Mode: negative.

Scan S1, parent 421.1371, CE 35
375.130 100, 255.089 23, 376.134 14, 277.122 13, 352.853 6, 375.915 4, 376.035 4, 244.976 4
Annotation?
Tentative composition C17H25O12-. (p = 0.63).

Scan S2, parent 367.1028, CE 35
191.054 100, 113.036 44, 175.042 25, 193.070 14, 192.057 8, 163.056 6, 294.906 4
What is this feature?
Tentative composition C17H19O9-. Some main peaks are unassigned, so the spectrum may be mixed.

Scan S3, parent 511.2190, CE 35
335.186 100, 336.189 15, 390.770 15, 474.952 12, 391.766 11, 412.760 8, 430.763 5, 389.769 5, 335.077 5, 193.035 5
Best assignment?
Tentative composition C25H35O11-. (p = 0.61).

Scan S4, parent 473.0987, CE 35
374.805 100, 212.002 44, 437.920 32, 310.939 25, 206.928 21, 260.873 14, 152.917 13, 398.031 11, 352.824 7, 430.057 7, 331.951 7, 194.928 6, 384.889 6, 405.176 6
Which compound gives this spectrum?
Likely inorganic or metal-containing ion. (p = 0.80).

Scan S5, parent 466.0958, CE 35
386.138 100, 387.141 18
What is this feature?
Tentative composition C19H21ClN5O5S-. (p = 0.58).
Chance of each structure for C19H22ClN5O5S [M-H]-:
0.05 O=c1n(CCCN2CCN(c3ccc(Cl)c(OS(=O)(=O)O)c3)CC2)nc2ccccn12 (in silico)
0.05 O=c1n(CCCN2CCN(c3ccc(OS(=O)(=O)O)c(Cl)c3)CC2)nc2ccccn12 (in silico)
0.90 other

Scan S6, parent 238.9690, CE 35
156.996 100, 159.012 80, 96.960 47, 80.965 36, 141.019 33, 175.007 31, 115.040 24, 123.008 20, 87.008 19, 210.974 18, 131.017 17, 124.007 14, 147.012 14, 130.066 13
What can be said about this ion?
Tentative composition C6H7O6S2-. (p = 0.81).

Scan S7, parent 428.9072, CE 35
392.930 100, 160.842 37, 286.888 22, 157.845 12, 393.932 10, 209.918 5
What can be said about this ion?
Likely inorganic or metal-containing ion. (p = 0.65).

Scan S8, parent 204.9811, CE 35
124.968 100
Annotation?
Likely inorganic or metal-containing ion. (p = 0.65).

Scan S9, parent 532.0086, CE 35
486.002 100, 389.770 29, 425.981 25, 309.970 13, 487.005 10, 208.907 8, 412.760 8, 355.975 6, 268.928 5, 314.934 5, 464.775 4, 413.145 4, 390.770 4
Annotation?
Likely inorganic or metal-containing ion. (p = 0.65).

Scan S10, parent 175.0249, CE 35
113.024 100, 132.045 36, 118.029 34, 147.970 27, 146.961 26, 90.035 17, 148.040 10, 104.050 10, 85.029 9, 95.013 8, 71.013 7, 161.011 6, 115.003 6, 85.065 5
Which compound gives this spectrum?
C6H7O6-; most likely C6H8O6 as [M-H]-. No structure assigned. Some main peaks are unassigned, so the spectrum may be mixed.

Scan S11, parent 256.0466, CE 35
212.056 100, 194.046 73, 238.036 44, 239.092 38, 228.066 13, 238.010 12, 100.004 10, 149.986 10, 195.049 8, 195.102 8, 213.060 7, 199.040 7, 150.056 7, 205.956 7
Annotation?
Tentative composition C10H10NO7-. (p = 0.59).

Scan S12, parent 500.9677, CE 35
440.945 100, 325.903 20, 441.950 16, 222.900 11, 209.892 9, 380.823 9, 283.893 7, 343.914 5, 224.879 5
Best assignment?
Likely inorganic or metal-containing ion. (p = 0.65).

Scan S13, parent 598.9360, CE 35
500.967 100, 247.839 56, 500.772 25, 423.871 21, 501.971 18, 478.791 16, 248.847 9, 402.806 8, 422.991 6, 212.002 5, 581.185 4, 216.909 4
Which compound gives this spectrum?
Likely inorganic or metal-containing ion. (p = 0.65).

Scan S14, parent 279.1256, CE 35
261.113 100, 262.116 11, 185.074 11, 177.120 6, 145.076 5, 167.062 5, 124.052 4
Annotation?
Tentative composition C15H19O5-. (p = 0.53).

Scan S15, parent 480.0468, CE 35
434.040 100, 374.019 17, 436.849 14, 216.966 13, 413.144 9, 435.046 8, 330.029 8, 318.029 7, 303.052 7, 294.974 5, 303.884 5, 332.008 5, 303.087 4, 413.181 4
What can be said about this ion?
Tentative composition C16H18NO14S-. (p = 0.56).

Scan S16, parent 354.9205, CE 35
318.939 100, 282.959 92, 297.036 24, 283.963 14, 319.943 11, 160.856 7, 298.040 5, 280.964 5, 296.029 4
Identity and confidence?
Likely inorganic or metal-containing ion. (p = 0.65).

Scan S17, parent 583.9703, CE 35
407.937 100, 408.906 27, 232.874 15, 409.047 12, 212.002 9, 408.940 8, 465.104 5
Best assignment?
Likely inorganic or metal-containing ion. (p = 0.65).

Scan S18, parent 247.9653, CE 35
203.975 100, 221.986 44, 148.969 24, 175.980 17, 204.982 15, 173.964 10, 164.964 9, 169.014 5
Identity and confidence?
Likely inorganic or metal-containing ion. (p = 0.80).

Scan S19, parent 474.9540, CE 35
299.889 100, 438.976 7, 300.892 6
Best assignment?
Likely inorganic or metal-containing ion. (p = 0.65).

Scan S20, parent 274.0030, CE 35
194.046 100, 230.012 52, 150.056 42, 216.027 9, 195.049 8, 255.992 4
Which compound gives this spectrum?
[M-H]- of C9H9NO7S; probably 4-Hydroxyhippuric acid sulfate, O=C(O)CNC(=O)c1cccc(OS(=O)(=O)O)c1 or a near isomer. Class: Carboxylic acids and derivatives. (p = 0.79).
Chance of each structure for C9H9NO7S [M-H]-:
0.46 4-Hydroxyhippuric acid sulfate, O=C(O)CNC(=O)c1cccc(OS(=O)(=O)O)c1
0.54 other

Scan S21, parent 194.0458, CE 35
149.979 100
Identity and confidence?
Tentative composition C9H8NO4-. A better scan would help confirm this. Some main peaks are unassigned, so the spectrum may be mixed.

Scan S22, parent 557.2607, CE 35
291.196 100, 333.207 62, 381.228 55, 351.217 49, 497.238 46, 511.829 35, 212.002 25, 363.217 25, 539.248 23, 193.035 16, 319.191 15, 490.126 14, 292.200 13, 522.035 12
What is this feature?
Tentative composition C27H41O12-. (p = 0.81).

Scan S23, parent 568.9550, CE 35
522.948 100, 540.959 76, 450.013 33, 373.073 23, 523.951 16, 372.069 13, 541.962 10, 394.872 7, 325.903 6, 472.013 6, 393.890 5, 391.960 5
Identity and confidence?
Likely inorganic or metal-containing ion. (p = 0.65).

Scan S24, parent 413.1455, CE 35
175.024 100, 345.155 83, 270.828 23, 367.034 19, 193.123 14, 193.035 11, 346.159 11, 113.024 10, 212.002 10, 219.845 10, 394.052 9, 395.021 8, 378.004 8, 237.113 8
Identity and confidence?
Tentative composition C19H25O10-. (p = 0.57).

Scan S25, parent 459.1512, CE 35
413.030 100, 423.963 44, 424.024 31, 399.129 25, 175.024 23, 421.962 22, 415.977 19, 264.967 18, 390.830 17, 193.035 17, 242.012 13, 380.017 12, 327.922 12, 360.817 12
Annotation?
Tentative composition C20H27O12-. Some main peaks are unassigned, so the spectrum may be mixed.

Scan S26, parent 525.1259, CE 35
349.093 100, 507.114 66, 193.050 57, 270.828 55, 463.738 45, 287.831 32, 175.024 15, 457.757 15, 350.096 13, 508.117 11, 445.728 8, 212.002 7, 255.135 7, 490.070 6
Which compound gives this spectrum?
C23H25O14-; most likely C23H26O14 as [M-H]-. No structure assigned. (p = 0.73).

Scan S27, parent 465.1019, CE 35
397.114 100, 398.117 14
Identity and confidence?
Tentative composition C21H21O12-. This ion alone may not settle the call. (p = 0.52).

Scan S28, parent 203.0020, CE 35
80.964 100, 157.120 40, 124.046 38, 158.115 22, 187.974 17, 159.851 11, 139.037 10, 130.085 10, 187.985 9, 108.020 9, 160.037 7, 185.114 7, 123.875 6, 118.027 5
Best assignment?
Tentative composition C7H7O5S-. Some main peaks are unassigned, so the spectrum may be mixed.

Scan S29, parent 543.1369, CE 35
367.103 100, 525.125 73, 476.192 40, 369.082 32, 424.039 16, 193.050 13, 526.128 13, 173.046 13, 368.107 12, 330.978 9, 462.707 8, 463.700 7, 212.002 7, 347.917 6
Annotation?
C23H27O15-; most likely C23H28O15 as [M-H]-. No structure assigned. (p = 0.90).
